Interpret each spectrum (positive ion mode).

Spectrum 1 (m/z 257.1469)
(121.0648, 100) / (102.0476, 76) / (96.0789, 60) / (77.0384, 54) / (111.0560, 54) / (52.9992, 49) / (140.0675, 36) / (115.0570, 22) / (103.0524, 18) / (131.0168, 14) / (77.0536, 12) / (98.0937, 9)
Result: Ion formula probably C10H22N2NaO4+. This scan alone may not settle the call. Observed at 242 s.
Annotated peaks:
52.9992 CH2NaO+
77.0384 C6H5+
96.0789 C4H11NNa+
111.0560 C5H7N2O+
121.0648 C8H9O+
140.0675 C5H11NNaO2+

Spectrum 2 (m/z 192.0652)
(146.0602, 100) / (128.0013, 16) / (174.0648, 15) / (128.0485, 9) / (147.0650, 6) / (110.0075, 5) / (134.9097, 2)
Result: Likely (2-oxo-2,3-dihydro-1H-indol-3-yl)acetic acid, O=C(O)CC1C(O)=Nc2ccccc21 (C10H9NO3, [M+H]+). Class: Indoles and derivatives. This scan alone may not settle the call. Observed at 254 s.
Annotated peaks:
128.0485 C9H6N+ (loss of CH2O2 + H2O)
146.0602 C9H8NO+ (loss of CH2O2)
Candidates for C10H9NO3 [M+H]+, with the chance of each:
73% (2-oxo-2,3-dihydro-1H-indol-3-yl)acetic acid, O=C(O)CC1C(O)=Nc2ccccc21
3% 4-hydroxy-1,2-dihydroquinoline-2-carboxylic acid, O=C(O)C1C=C(O)c2ccccc2N1
24% other

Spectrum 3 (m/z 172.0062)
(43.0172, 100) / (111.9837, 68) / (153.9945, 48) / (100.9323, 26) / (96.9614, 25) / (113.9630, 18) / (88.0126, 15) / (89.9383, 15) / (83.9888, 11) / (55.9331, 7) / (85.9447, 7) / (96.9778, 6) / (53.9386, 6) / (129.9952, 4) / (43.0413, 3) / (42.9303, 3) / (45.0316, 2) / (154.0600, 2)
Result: Ion formula probably C6H6NO3S+. This scan alone may not settle the call. Observed at 223 s.

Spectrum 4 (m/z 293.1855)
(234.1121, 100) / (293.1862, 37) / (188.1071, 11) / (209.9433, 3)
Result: Ion C16H25N2O3+, likely [M]+ of C16H25N2O3; structure open. Class: Carboxylic acids and derivatives. Observed at 204 s.
Annotated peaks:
188.1071 C12H14NO+
234.1121 C13H16NO3+ (loss of C3H9N)
293.1862 precursor
Candidates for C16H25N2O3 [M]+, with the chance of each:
22% C[N+](C)(C)CCCC(=O)NC(Cc1ccccc1)C(=O)O (in silico)
78% other

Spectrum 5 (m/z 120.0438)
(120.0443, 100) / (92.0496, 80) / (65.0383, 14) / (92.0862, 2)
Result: Ion C7H6NO+, likely [M+H]+ of C7H5NO; structure open. Observed at 274 s.
Annotated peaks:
65.0383 C5H5+ (loss of C2HNO)
92.0496 C6H6N+ (loss of CO)
120.0443 precursor
Candidates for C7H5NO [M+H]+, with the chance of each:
19% Anthranil, c1ccc2nocc2c1
81% other

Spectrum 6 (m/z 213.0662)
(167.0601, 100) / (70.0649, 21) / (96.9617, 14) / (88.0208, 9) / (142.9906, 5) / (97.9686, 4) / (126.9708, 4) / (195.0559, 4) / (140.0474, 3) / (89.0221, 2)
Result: Ion C12H9N2O2+, likely [M+H]+ of C12H8N2O2; structure open. Observed at 219 s.
Annotated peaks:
167.0601 C11H7N2+ (loss of CH2O2)
Candidates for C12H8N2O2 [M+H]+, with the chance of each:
7% 9H-pyrido[3,4-b]indole-3-carboxylic acid, O=C(O)c1cc2c(cn1)[nH]c1ccccc12
5% 2-hydroxy-2H-phenazin-1-one, O=C1c2nc3ccccc3nc2C=CC1O
88% other

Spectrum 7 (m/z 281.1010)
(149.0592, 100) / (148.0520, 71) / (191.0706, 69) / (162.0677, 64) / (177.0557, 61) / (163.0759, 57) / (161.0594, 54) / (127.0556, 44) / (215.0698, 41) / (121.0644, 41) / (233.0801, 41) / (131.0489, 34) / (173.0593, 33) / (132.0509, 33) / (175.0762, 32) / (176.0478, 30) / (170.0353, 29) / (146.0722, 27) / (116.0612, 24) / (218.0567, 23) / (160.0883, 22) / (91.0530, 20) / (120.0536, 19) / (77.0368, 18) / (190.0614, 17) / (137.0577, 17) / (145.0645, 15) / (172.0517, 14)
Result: Ion C14H17O6+, likely [M+H]+ of C14H16O6; structure open. Observed at 284 s.
Annotated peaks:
91.0530 C7H7+
116.0612 C9H8+•
121.0644 C8H9O+
131.0489 C9H7O+
145.0645 C10H9O+
146.0722 C10H10O+•
148.0520 C9H8O2+•
149.0592 C9H9O2+
160.0883 C11H12O+•
161.0594 C10H9O2+
162.0677 C10H10O2+•
163.0759 C10H11O2+
170.0353 C11H6O2+•
172.0517 C11H8O2+•
173.0593 C11H9O2+
190.0614 C11H10O3+•
191.0706 C11H11O3+ (loss of C3H6O3)
215.0698 C13H11O3+ (loss of CH6O3)
218.0567 C12H10O4+•
233.0801 C13H13O4+ (loss of CH4O2)

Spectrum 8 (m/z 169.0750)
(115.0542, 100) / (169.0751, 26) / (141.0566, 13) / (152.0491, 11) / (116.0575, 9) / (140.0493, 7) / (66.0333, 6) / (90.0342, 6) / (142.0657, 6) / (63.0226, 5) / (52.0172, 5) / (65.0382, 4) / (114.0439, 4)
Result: [M+H]+ of C11H8N2; best candidate, uncertain: Norharman, c1ccc2c(c1)[nH]c1cnccc12. Class: Indoles and derivatives. Observed at 233 s.
Annotated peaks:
52.0172 C3H2N+
63.0226 C5H3+
65.0382 C5H5+
66.0333 C4H4N+
90.0342 C6H4N+ (loss of C5H5N)
115.0542 C9H7+ (loss of C2H2N2)
140.0493 C10H6N+ (loss of CH3N)
141.0566 C10H7N+•
142.0657 C10H8N+ (loss of HCN)
152.0491 C11H6N+ (loss of NH3)
169.0751 precursor
Candidates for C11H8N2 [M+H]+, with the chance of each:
57% Norharman, c1ccc2c(c1)[nH]c1cnccc12
5% 5-Carboline, c1ccc2c(c1)[nH]c1ccncc12
38% other

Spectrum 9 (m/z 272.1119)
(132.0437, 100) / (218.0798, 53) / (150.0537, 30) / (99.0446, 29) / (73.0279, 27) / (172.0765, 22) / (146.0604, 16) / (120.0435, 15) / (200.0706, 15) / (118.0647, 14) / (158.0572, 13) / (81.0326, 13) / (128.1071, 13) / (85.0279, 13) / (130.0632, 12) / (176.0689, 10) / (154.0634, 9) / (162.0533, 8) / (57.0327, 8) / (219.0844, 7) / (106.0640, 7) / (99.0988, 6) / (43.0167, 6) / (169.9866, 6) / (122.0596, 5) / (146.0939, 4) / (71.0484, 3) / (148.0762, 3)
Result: Likely O=C(O)c1ccccc1NCC(O)C(O)C(O)CO (C12H17NO6, [M+H]+). Class: Benzene and substituted derivatives. Observed at 224 s.
Annotated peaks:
57.0327 C3H5O+
73.0279 C3H5O2+
81.0326 C5H5O+
85.0279 C4H5O2+
99.0446 C5H7O2+
106.0640 C7H8N+
118.0647 C8H8N+
120.0435 C7H6NO+
122.0596 C7H8NO+
128.1071 C7H14NO+
132.0437 C8H6NO+
146.0604 C9H8NO+
150.0537 C8H8NO2+ (*CNc1ccccc1C(=O)O)
200.0706 C12H10NO2+ (loss of H8O4)
218.0798 C12H12NO3+ (loss of 3 H2O)
Candidates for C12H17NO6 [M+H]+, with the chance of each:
70% O=C(O)c1ccccc1NCC(O)C(O)C(O)CO
30% other

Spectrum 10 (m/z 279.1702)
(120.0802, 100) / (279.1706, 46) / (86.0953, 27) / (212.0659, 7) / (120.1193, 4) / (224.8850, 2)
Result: Tentatively H-Leu-Phe-OH, CC(C)CC(N)C(=O)NC(Cc1ccccc1)C(=O)O or a related isomer (C15H22N2O3, [M+H]+). Class: Carboxylic acids and derivatives. Observed at 242 s.
Annotated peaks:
86.0953 C5H12N+
120.0802 C8H10N+
279.1706 precursor
Candidates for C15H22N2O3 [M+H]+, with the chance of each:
28% H-Leu-Phe-OH, CC(C)CC(N)C(=O)NC(Cc1ccccc1)C(=O)O
11% H-Phe-Leu-OH, CC(C)CC(NC(=O)C(N)Cc1ccccc1)C(=O)O
10% Phenylalanylisoleucine, CCC(C)C(NC(=O)C(N)Cc1ccccc1)C(=O)O
4% H-Ile-Phe, CCC(C)C(N)C(=O)NC(Cc1ccccc1)C(=O)O
47% other

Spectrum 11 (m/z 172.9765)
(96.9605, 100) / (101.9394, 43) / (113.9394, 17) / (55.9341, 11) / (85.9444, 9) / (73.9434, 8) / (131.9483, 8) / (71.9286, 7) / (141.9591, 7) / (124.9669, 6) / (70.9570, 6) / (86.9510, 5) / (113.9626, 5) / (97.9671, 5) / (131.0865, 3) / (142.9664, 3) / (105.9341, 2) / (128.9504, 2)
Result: Reads as inorganic or metal-containing ion. Observed at 256 s.

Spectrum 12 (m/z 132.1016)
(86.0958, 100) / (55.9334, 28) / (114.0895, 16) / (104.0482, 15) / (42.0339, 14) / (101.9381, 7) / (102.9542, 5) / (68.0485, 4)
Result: Ion C6H14NO2+, likely [M+H]+ of C6H13NO2; structure open. Observed at 215 s.
Annotated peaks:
42.0339 C2H4N+ (loss of C4H10O2)
86.0958 C5H12N+ (loss of CH2O2)

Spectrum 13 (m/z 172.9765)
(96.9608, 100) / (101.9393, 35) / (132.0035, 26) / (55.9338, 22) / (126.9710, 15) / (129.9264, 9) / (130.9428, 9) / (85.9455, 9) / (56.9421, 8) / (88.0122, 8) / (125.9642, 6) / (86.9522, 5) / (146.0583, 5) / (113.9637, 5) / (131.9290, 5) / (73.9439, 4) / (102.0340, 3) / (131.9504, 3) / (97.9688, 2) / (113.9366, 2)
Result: Reads as inorganic or metal-containing ion. Observed at 280 s.

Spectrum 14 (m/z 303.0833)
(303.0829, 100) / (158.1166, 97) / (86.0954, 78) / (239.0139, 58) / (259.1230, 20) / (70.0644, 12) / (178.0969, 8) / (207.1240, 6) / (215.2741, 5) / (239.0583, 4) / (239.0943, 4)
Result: Low-mass fragments fit 86.0954 C5H12N+, 70.0644 C4H8N+. No formula scored well. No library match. Observed at 283 s.

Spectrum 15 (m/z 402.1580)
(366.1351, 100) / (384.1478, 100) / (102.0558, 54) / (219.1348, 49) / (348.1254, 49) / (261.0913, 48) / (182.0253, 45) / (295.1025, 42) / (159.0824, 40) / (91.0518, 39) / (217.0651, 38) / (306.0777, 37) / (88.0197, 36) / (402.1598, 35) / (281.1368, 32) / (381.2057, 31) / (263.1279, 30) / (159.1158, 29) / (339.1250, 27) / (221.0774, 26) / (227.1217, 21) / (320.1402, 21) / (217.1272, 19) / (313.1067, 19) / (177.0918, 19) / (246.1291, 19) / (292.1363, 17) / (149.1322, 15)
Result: Losses from the precursor: H2O to 384.1478, 3 H2O to 348.1254. Low-mass fragments fit 159.1158 C12H15+, 149.1322 C11H17+. No formula scored well. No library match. Observed at 250 s.

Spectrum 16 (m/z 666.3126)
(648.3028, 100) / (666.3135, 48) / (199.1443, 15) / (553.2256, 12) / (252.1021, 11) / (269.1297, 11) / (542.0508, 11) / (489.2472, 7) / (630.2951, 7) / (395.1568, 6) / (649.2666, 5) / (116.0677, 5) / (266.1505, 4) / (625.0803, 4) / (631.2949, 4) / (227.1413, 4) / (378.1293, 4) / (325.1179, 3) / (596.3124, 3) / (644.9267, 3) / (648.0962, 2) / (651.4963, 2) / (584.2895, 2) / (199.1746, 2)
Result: Ion formula probably C35H40N9O5+. Observed at 270 s.
Annotated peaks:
199.1443 C10H19N2O2+
252.1021 C16H14NO2+
395.1568 C18H19N8O3+
630.2951 C35H36N9O3+ (loss of 2 H2O)
648.3028 C35H38N9O4+ (loss of H2O)
666.3135 precursor
Candidates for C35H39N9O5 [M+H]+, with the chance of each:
22% CC1(C)Cc2cc3c(=O)n(-c4nccc(-c5cc(Nc6ccc(N7CCN(C8COC8)CC7(C)O)cn6)c(=O)[nH]n5)c4CO)ccn3c2C1
78% other

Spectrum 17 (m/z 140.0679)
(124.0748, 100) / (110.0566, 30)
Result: Ion formula probably C5H11NNaO2+. This scan alone may not settle the call. Some main peaks are unassigned, so the spectrum may be mixed. Observed at 287 s.

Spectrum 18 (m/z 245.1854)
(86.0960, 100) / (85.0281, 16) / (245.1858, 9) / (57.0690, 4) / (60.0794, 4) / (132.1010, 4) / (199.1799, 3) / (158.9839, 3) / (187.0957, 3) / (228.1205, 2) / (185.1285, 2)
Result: Tentatively Leucylleucine, CC(C)CC(N)C(=O)NC(CC(C)C)C(=O)O or a related isomer (C12H24N2O3, [M+H]+). Class: Carboxylic acids and derivatives. Observed at 200 s.
Annotated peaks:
85.0281 C4H5O2+
86.0960 C5H12N+
245.1858 precursor
Candidates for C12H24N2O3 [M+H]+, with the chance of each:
55% Leucylleucine, CC(C)CC(N)C(=O)NC(CC(C)C)C(=O)O
5% H-Leu-Ile-OH, CCC(C)C(NC(=O)C(N)CC(C)C)C(=O)O
4% H-Ile-Leu-OH, CCC(C)C(N)C(=O)NC(CC(C)C)C(=O)O
3% Isoleucylisoleucine, CCC(C)C(N)C(=O)NC(C(=O)O)C(C)CC
33% other

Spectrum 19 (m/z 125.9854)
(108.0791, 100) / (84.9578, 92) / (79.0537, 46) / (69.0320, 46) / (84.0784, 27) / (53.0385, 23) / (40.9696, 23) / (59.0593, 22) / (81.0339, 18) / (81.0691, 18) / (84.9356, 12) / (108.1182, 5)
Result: Reads as inorganic or metal-containing ion. This scan alone may not settle the call. Observed at 239 s.

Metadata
Species: Aspergillus section Flavi
Mass spectrometer: Agilent Quadrupole Time-of-Flight LC/MS
Study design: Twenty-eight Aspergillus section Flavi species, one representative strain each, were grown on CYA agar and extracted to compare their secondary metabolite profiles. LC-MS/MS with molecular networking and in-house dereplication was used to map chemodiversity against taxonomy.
Medium: Czapek yeast agar (CYA)
Material: agar culture plugs
Extract: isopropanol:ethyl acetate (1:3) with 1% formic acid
Time: 7 days
Dataset: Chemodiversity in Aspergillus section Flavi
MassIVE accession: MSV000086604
